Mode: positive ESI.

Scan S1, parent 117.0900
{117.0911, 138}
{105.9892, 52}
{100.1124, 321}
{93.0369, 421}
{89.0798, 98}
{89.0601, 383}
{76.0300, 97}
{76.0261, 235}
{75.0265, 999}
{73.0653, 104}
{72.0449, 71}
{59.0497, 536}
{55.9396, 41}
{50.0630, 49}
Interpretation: Composition C6H13O2+; not identified further. A better scan would help confirm this. Much of the strong signal is not assigned to this ion. Retention time: 10.8 min.

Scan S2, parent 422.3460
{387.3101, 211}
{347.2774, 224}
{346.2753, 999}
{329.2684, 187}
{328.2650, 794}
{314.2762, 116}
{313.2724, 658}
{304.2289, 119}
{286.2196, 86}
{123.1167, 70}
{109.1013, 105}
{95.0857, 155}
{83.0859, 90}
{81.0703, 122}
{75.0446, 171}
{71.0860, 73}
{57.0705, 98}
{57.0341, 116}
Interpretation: Composition C22H48NO6+; not identified further. A better scan would help confirm this. Much of the strong signal is not assigned to this ion. Retention time: 10.7 min.

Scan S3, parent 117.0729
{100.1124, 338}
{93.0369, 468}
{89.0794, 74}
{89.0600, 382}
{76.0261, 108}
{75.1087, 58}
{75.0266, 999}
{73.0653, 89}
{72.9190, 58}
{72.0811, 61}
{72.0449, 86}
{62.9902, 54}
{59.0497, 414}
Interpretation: Precursor loses C3H6 to 75.0266. Retention time: 10.8 min.

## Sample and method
The study covers: Bacteria, Fungi
Acquired on: Q Exactive Plus
Material: building material coupon swab
Setting: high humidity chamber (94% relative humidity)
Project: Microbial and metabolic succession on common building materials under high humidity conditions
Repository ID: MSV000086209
